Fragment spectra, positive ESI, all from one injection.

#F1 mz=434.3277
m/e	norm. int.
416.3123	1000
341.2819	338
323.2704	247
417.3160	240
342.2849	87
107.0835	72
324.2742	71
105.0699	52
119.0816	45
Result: Ion formula probably C26H44NO4+. Another ion of the same compound would help confirm this. Eluted at 20.7 min.

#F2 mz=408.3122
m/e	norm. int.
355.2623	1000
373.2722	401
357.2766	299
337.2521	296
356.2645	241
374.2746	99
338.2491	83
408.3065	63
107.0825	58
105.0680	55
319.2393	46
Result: Ion formula probably C24H42NO4+. This spectrum alone may not be enough to confirm it. (p = 0.54). Eluted at 20.6 min.
Fragment ions: 337.2521 = C24H33O+ loss of H9NO3; 338.2491 = C23H32NO+ loss of CH10O3; 355.2623 = C24H35O2+ loss of 2 H2O + NH3; 373.2722 = C24H37O3+ loss of H2O + NH3
Ranked candidates for C24H38O4 [M+NH4]+: Apocholic acid, CC(CCC(=O)O)C1CCC2=C3CCC4CC(O)CCC4(C)C3CC(O)C21C (0.15); none of these (0.85)

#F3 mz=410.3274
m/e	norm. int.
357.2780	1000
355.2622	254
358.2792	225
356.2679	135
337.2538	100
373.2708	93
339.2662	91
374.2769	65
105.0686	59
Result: Ion formula probably C24H44NO4+. This spectrum alone may not be enough to confirm it. (p = 0.58). Eluted at 20.5 min.
Fragment ions: 357.2780 = C24H37O2+ loss of 2 H2O + NH3
Ranked candidates for C24H40O4 [M+NH4]+: Deoxycholic acid, CC(CCC(=O)O)C1CCC2C3CCC4CC(O)CCC4(C)C3CC(O)C12C (0.08); Hyodeoxycholic acid, CC(CCC(=O)O)C1CCC2C3CC(O)C4CC(O)CCC4(C)C3CCC12C (0.06); ChenoDeoxyCholic acid, CC(CCC(=O)O)C1CCC2C3C(O)CC4CC(O)CCC4(C)C3CCC12C (0.04); CC1CCC2(C)C(C1)CC(O)C1C3CCC(C(C)CCC(=O)O)C3C(O)CC12 (0.03); none of these (0.79)

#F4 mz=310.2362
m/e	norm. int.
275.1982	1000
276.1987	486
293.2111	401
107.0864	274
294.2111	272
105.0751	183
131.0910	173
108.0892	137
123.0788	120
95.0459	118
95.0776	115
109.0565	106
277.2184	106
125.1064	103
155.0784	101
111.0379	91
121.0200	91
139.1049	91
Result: Neutral losses: H2O + NH3 to 275.1982. By mass alone: 107.0864 C8H11+. Eluted at 19.7 min.

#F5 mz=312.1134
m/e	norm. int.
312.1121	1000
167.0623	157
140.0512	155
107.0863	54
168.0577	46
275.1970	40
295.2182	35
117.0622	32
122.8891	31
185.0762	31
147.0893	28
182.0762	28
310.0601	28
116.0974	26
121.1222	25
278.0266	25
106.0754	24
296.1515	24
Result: By mass alone: 107.0863 C8H11+. Eluted at 20.1 min.

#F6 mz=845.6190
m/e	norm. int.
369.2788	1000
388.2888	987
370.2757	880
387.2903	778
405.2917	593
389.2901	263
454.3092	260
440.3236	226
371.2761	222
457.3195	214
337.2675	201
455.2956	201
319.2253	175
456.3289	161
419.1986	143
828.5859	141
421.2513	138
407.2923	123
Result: Ion formula probably C50H85O10+. Eluted at 20.4 min.

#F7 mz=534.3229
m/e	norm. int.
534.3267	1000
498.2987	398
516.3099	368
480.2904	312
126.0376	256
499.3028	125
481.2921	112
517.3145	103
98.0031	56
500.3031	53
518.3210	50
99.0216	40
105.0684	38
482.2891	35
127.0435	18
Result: Ion formula probably C30H48NO5S+. Eluted at 20.5 min.

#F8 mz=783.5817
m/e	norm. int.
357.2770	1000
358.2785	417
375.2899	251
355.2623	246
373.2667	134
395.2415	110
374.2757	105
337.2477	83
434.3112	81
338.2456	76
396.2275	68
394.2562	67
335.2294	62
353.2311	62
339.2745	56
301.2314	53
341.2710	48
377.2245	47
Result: Ion C48H79O8+, likely [M+H]+ of C48H78O8; structure open. Eluted at 20.7 min.

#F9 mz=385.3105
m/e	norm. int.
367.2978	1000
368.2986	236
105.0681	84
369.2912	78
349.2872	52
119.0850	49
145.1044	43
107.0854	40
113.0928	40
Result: Neutral losses: H2O to 367.2978. Ranked ion formulas (unconfirmed): C26H41O2+ 0.81; C21H41N2O4+ 0.16. Under C26H41O2+: fragments: 367.2978 C26H39O+, 119.0850 C9H11+, 107.0854 C8H11+. Eluted at 20.8 min.

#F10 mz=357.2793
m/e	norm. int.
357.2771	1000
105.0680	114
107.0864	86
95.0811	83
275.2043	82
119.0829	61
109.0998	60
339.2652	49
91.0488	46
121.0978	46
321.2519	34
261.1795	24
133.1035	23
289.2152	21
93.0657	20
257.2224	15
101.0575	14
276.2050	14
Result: Neutral losses: C5H8 to 289.2152. By mass alone: 107.0864 C8H11+. Eluted at 19.9 min.

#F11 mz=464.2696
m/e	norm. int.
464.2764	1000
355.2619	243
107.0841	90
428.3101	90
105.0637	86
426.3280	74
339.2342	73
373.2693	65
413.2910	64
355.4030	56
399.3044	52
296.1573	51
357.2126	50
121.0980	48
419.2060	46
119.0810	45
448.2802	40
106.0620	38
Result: By mass alone: 119.0810 C4H11N2O2+. Eluted at 19.7 min.

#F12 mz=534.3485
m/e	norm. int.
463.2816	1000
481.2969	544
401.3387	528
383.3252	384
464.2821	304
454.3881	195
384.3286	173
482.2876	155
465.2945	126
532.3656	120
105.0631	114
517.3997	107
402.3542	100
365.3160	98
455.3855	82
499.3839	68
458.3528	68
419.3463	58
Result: Neutral losses: SO3 to 454.3881. Eluted at 20.1 min.

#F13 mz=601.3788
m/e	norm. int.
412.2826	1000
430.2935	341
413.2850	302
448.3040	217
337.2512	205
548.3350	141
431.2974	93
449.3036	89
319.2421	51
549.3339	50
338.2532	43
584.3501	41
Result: Ranked ion formulas (unconfirmed): C36H49N4O4+ 0.16. Eluted at 20.9 min.

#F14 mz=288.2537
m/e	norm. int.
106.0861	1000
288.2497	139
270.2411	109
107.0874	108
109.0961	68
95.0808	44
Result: Tentatively Lauryl diethanolamide, CCCCCCCCCCCC(=O)N(CCO)CCO or a related isomer (C16H33NO3, [M+H]+). Class: Fatty Acyls. (p = 0.65). Eluted at 19.7 min.
Fragment ions: 106.0861 = C4H12NO2+ loss of C12H22O
Ranked candidates for C16H33NO3 [M+H]+: Lauryl diethanolamide, CCCCCCCCCCCC(=O)N(CCO)CCO (0.43); none of these (0.57)

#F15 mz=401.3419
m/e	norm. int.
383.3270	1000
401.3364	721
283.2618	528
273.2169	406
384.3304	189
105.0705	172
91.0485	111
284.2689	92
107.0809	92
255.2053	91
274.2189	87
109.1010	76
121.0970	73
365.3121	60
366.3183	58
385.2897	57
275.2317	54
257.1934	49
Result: By mass alone: 121.0970 C4H13N2O2+, 109.1010 C8H13+, 107.0809 C3H11N2O2+, 105.0705 C8H9+. Ranked ion formulas (unconfirmed): C22H45N2O4+ 0.11. Eluted at 20.6 min.

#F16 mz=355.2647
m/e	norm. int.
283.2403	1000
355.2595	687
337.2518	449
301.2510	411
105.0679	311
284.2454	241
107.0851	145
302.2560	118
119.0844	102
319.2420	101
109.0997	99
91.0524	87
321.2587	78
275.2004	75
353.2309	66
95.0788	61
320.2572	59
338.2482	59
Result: Neutral losses: H2O to 337.2518, 2 H2O to 319.2420. Eluted at 20.6 min.

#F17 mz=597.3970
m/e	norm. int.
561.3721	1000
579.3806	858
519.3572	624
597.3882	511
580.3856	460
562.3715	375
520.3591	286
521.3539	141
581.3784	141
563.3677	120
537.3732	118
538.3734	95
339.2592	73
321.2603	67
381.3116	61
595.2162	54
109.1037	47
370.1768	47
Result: Neutral losses: 2 H2O to 561.3721, C2H4O2 to 537.3732. Eluted at 20.2 min.

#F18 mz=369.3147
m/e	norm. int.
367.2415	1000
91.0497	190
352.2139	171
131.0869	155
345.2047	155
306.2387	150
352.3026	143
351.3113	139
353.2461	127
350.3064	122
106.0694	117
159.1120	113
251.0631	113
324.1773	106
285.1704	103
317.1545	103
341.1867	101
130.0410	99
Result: By mass alone: 131.0869 C10H11+. Eluted at 20.2 min.

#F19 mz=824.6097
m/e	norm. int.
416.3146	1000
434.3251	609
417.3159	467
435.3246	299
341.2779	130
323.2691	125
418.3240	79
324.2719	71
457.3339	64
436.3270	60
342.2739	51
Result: Ion formula probably C50H82NO8+. Another ion of the same compound would help confirm this. (p = 0.88). Eluted at 20.7 min.
Fragment ions: 324.2719 = C23H34N+; 435.3246 = C30H43O2+; 457.3339 = C29H45O4+

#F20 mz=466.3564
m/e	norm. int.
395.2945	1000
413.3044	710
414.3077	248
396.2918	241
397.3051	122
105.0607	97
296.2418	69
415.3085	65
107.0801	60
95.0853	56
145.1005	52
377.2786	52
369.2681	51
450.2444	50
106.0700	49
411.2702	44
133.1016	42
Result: Ion formula probably C27H48NO5+. Class: Steroids and steroid derivatives. (p = 0.85). Eluted at 20.9 min.
Fragment ions: 95.0853 = C7H11+; 133.1016 = C10H13+; 145.1005 = C11H13+; 395.2945 = C27H39O2+ loss of H9NO3; 396.2918 = C26H38NO2+ loss of CH10O3; 413.3044 = C27H41O3+ loss of 2 H2O + NH3

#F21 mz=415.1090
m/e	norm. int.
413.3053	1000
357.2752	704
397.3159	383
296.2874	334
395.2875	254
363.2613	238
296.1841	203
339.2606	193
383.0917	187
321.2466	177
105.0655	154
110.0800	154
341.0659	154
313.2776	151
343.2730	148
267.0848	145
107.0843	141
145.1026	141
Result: By mass alone: 145.1026 C11H13+, 105.0655 C3H9N2O2+. Eluted at 20.2 min.

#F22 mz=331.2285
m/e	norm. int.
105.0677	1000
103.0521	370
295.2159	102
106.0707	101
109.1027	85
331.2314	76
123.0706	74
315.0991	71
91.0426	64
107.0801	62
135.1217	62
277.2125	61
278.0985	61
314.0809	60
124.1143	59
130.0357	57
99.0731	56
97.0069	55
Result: Ion formula probably C21H31O3+. Much of the strong signal is not assigned to this ion. Eluted at 20.5 min.

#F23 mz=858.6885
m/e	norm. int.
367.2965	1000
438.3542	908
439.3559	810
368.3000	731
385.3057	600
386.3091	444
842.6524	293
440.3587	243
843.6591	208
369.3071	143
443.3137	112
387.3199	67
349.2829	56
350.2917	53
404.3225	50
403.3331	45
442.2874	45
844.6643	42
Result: Ion formula C52H92NO8+; adduct and structure open. Another ion of the same compound would help confirm this. Eluted at 20.8 min.

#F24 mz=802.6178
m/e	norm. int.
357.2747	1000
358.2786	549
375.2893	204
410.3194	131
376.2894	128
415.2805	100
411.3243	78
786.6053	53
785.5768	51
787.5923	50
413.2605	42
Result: Ion formula probably C48H84NO8+. Another ion of the same compound would help confirm this. Much of the strong signal is not assigned to this ion. Eluted at 20.0 min.

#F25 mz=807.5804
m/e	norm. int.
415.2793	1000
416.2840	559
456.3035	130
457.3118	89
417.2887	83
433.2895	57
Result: Ion formula C48H80NaO8+; adduct and structure open. Eluted at 20.5 min.

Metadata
Source: Streptomyces
Mass spectrometer: GCT
Run details: setting: marine sponge-associated; material: bacterial culture isolated from marine sponge
Data set: Streptomyces from around Sabang island
Repository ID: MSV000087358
